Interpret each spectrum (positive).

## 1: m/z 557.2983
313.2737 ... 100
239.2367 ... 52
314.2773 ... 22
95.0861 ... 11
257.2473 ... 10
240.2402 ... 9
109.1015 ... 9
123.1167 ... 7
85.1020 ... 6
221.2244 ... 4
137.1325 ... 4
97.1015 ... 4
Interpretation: Tentatively the lipid SQMG 16:0 (C25H48O11S, [M+H]+). (p = 0.66). Eluted at 7.2 min.
Peak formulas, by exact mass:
313.2737 C19H37O3+
257.2473 C16H33O2+
239.2367 C16H31O+
137.1325 C10H17+
123.1167 C9H15+
109.1015 C8H13+
97.1015 C7H13+
95.0861 C7H11+
85.1020 C6H13+

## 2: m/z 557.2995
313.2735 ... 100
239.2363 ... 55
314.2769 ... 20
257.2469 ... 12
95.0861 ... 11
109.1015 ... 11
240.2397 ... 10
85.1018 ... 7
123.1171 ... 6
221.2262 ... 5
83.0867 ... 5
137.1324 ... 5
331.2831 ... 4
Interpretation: Tentatively the lipid SQMG 16:0 (C25H48O11S, [M+H]+). (p = 0.66). Eluted at 7.2 min.
Peak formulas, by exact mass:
313.2735 C19H37O3+
257.2469 C16H33O2+
239.2363 C16H31O+
221.2262 C16H29+
137.1324 C10H17+
123.1171 C9H15+
109.1015 C8H13+
95.0861 C7H11+
85.1018 C6H13+

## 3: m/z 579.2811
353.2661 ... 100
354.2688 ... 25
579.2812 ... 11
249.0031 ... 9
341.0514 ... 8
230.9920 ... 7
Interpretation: Likely the lipid SQMG 16:0 (C25H48O11S, [M+Na]+). (p = 0.75). Eluted at 7.2 min.
Peak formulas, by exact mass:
579.2812 C25H48NaO11S+ (precursor)
353.2661 C19H38NaO4+
341.0514 C9H18NaO10S+

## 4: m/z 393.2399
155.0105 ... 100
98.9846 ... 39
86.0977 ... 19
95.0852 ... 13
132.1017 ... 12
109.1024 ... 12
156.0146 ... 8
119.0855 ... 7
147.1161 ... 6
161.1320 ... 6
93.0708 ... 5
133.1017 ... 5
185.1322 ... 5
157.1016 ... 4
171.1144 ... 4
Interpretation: Fragments with one fitting formula: 161.1320 C12H17+, 132.1017 C6H14NO2+, 119.0855 C9H11+, 95.0852 C7H11+. Eluted at 7.4 min.

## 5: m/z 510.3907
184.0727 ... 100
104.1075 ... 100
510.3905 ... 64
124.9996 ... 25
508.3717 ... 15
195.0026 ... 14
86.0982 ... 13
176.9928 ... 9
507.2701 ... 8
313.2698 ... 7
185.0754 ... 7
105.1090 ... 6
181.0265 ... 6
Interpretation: Likely the lipid LPC O-18:0 (C26H56NO6P, [M+H]+). (p = 0.75). Eluted at 7.5 min.
Peak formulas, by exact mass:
510.3905 C26H57NO6P+ (precursor)
184.0727 C5H15NO4P+
181.0265 C5H10O5P+
124.9996 C2H6O4P+
104.1075 C5H14NO+

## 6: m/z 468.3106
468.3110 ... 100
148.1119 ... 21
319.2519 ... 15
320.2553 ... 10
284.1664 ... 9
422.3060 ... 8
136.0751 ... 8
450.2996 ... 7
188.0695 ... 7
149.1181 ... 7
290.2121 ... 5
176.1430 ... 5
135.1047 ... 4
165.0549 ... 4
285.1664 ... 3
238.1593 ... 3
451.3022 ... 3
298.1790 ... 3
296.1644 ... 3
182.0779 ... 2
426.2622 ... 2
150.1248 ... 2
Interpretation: Tentative composition C29H42NO4+. (p = 0.75). Eluted at 7.5 min.
Peak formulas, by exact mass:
468.3110 C29H42NO4+ (precursor)
450.2996 C29H40NO3+ (loss of H2O)
422.3060 C28H40NO2+ (loss of CH2O2)
319.2519 C20H33NO2+•
296.1644 C19H22NO2+
290.2121 C18H28NO2+
238.1593 C17H20N+
176.1430 C12H18N+
165.0549 C9H9O3+
148.1119 C10H14N+
136.0751 C8H10NO+
135.1047 C9H13N+•

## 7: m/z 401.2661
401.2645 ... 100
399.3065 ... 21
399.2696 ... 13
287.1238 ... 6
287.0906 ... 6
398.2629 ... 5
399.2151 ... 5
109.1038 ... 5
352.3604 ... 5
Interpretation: Tentative composition C23H38NaO4+. This scan alone may not settle the call. Eluted at 7.7 min.

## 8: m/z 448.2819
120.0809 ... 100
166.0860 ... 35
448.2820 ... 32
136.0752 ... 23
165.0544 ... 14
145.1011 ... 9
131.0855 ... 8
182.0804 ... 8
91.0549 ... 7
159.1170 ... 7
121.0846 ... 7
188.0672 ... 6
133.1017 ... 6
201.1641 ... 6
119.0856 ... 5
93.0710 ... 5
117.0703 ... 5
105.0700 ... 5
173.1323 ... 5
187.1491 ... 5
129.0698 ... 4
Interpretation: Likely the lipid FA 18:3 amide of phenylalanine (C27H39NO3, [M+Na]+). This ion alone may not settle the call. (p = 0.71). Eluted at 7.7 min.
Peak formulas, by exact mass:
448.2820 C27H39NNaO3+ (precursor)
201.1641 C15H21+
187.1491 C14H19+
182.0804 C9H12NO3+
173.1323 C13H17+
166.0860 C9H12NO2+
165.0544 C9H9O3+
159.1170 C12H15+
145.1011 C11H13+
136.0752 C8H10NO+
133.1017 C10H13+
131.0855 C10H11+
129.0698 C10H9+
120.0809 C8H10N+
119.0856 C9H11+
117.0703 C9H9+
105.0700 C8H9+
91.0549 C7H7+

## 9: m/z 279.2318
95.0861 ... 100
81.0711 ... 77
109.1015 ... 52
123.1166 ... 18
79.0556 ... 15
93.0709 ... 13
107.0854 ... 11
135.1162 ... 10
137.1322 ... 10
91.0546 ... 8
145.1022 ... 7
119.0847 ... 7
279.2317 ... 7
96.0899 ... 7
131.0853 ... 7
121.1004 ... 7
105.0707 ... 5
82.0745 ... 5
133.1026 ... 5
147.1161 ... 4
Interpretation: Likely the lipid FA 18:3 (C18H30O2, [M+H]+). (p = 0.83). Eluted at 7.7 min.
Peak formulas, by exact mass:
279.2317 C18H31O2+ (precursor)
147.1161 C11H15+
145.1022 C11H13+
137.1322 C10H17+
135.1162 C10H15+
131.0853 C10H11+
123.1166 C9H15+
121.1004 C9H13+
119.0847 C9H11+
109.1015 C8H13+
107.0854 C8H11+
105.0707 C8H9+
95.0861 C7H11+
93.0709 C7H9+
91.0546 C7H7+

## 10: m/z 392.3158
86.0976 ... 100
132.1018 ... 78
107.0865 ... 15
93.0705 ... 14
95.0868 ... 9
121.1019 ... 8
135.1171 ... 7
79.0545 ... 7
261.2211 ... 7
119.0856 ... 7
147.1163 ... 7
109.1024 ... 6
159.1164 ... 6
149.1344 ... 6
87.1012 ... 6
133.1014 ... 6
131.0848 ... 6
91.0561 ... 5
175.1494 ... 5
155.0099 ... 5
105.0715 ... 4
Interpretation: Ion C24H42NO3+, likely [M+H]+ of C24H41NO3; structure open. Likely class: Carboxylic acids and derivatives. (p = 0.98). Eluted at 7.7 min.
Peak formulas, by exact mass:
261.2211 C18H29O+
159.1164 C12H15+
147.1163 C11H15+
135.1171 C10H15+
133.1014 C10H13+
132.1018 C6H14NO2+
131.0848 C10H11+
121.1019 C9H13+
119.0856 C9H11+
107.0865 C8H11+
93.0705 C7H9+
79.0545 C6H7+

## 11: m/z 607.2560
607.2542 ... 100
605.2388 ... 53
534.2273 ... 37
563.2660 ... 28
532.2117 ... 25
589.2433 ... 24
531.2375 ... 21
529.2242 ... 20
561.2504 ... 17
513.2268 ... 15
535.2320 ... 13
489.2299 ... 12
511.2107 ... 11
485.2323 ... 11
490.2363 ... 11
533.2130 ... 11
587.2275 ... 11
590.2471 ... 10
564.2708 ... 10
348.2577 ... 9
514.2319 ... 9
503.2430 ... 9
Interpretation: Ion C35H35N4O6+, likely [M+H]+ of C35H34N4O6; structure open. (p = 0.98). Eluted at 7.8 min.
Possible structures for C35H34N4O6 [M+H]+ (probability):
C=Cc1c(C)c2cc3nc(cc4[nH]c(cc5nc(cc1[nH]2)C(C)=C5CCC(=O)O)c(C)c4C=CC(=O)O)C(CCC(=O)O)=C3C: 0.29
C=CC1=C(C)C2=NC1=CC1=NC(=CC3=NC(=C(CC(=O)OC)C4=NC(=C2)C(C)=C4CCC(=O)O)C(C(=O)O)=C3C)C(CC)=C1C (in silico): 0.05
something else: 0.66
Peak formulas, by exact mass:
607.2542 C35H35N4O6+ (precursor)
589.2433 C35H33N4O5+ (loss of H2O)
563.2660 C34H35N4O4+ (loss of CO2)
561.2504 C34H33N4O4+ (loss of CH2O2)
534.2273 C34H32NO5+ (loss of CH3N3O)
532.2117 C34H30NO5+ (loss of CH5N3O)
529.2242 C33H29N4O3+ (loss of C2H6O3)
513.2268 C32H33O6+ (loss of C3H2N4)
489.2299 C31H29N4O2+

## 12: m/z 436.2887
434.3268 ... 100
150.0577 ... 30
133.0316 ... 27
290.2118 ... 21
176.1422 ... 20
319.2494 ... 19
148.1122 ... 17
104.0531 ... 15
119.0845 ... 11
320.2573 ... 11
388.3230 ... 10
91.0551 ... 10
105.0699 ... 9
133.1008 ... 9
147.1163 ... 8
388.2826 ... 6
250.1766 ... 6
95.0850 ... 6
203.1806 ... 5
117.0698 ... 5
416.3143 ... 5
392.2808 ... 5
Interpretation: Tentative composition C25H42NO3S+. Eluted at 7.8 min.

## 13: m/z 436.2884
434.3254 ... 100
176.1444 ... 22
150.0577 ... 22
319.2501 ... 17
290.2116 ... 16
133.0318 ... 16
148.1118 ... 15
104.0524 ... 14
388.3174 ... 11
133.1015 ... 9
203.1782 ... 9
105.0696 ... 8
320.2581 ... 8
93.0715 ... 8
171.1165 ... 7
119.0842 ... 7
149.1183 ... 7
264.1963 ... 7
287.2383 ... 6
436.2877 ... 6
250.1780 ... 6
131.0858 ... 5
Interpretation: Tentative composition C25H42NO3S+. (p = 0.76). Eluted at 7.8 min.
Peak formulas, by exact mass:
436.2877 C25H42NO3S+ (precursor)
320.2581 C20H34NO2+
319.2501 C20H33NO2+•
290.2116 C18H28NO2+
264.1963 C16H26NO2+
176.1444 C12H18N+
171.1165 C13H15+
150.0577 C5H12NO2S+
149.1183 C7H17O3+
148.1118 C10H14N+
133.1015 C10H13+
133.0318 C5H9O2S+
131.0858 C10H11+
105.0696 C8H9+
104.0524 C4H10NS+

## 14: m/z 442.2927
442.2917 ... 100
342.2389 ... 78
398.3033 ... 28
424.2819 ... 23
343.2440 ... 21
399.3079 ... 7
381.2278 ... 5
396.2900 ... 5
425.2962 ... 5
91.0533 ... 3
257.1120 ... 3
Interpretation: Neutral losses: H2O to 424.2819, CO2 to 398.3033. Eluted at 7.8 min.

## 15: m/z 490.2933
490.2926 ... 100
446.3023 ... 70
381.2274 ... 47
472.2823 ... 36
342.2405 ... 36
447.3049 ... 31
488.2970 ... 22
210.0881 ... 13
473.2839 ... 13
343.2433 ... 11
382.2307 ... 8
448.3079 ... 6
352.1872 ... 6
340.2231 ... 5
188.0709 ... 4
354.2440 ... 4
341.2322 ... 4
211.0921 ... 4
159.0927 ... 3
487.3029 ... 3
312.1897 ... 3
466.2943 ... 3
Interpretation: Tentative composition C29H41NNaO4+. This ion alone may not settle the call. (p = 0.84). Eluted at 8.0 min.
Peak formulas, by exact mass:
490.2926 C29H41NNaO4+ (precursor)
472.2823 C29H39NNaO3+ (loss of H2O)
446.3023 C28H41NNaO2+ (loss of CO2)
381.2274 C22H32NNaO3+•
354.2440 C23H32NO2+
342.2405 C20H33NNaO2+
210.0881 C12H13NNaO+
188.0709 C11H10NO2+

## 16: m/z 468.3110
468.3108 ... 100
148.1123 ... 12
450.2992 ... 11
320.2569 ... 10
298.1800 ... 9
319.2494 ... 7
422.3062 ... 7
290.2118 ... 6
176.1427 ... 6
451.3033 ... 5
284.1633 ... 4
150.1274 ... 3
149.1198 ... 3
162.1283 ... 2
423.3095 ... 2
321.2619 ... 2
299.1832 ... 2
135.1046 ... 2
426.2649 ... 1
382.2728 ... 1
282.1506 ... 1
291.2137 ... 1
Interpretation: Tentative composition C29H42NO4+. (p = 0.85). Eluted at 8.0 min.
Peak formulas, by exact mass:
468.3108 C29H42NO4+ (precursor)
450.2992 C29H40NO3+ (loss of H2O)
426.2649 C26H36NO4+ (loss of C3H6)
422.3062 C28H40NO2+ (loss of CH2O2)
298.1800 C19H24NO2+
290.2118 C18H28NO2+
176.1427 C12H18N+
162.1283 C11H16N+
150.1274 C10H16N+
149.1198 C10H15N+•
148.1123 C10H14N+
135.1046 C9H13N+•

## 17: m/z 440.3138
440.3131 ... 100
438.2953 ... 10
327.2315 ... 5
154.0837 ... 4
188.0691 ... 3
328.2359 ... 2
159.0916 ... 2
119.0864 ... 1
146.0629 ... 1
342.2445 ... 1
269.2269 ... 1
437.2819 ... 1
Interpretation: Composition C26H43NNaO3+; not identified further. This ion alone may not settle the call. Eluted at 8.1 min.

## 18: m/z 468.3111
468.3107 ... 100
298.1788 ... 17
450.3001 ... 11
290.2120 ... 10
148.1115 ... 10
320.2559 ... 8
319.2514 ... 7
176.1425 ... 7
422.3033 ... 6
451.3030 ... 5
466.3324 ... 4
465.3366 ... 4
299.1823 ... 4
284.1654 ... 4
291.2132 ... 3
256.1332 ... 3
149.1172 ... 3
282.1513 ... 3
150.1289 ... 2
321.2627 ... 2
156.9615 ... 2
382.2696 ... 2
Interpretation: Tentative composition C29H42NO4+. Eluted at 8.1 min.

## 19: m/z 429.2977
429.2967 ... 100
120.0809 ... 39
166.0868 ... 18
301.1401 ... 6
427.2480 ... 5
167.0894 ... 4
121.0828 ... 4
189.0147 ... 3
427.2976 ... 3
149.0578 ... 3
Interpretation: Fragments with one fitting formula: 166.0868 C9H12NO2+, 120.0809 C8H10N+. Possible markers: 120.0809 (phenylalanine immonium). Eluted at 8.1 min.

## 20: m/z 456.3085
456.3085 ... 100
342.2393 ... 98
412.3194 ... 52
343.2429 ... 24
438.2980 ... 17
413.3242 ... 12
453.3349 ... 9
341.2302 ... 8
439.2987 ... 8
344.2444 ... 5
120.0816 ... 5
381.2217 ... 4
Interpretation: Composition C26H43NNaO4+; not identified further. This ion alone may not settle the call. Eluted at 8.1 min.

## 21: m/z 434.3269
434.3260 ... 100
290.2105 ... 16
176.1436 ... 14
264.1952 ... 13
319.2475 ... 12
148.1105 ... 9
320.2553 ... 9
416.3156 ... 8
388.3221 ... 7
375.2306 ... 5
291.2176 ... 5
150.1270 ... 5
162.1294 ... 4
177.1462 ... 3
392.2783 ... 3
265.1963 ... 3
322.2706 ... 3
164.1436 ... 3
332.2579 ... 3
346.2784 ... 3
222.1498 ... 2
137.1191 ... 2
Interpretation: Composition C26H44NO4+; not identified further. Eluted at 8.2 min.

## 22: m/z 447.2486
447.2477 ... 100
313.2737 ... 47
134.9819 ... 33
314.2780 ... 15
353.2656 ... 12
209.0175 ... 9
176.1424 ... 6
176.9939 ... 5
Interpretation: Tentatively CCCCCCCCCCCCCCCC(=O)OCC(O)COP(=O)(O)OC or a related isomer (C20H41O7P, [M+Na]+). (p = 0.56). Eluted at 8.2 min.
Possible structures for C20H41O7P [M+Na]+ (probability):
CCCCCCCCCCCCCCCC(=O)OCC(O)COP(=O)(O)OC: 0.56
CCCCCCCCCCCCCCCC(=O)OC(CO)COP(=O)(O)OC (in silico): 0.04
something else: 0.40
Peak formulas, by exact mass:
447.2477 C20H41NaO7P+ (precursor)
353.2656 C19H38NaO4+ (loss of CH3O3P)
313.2737 C19H37O3+
134.9819 CH5NaO4P+

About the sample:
Sample origin: Kyphosus vaigiensis
Instrument: maXis
Preparation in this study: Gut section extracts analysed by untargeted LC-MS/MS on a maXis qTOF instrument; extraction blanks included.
Sample: material: gut (foregut or midgut); setting: farmed; treatment: Sargassum diet
Project: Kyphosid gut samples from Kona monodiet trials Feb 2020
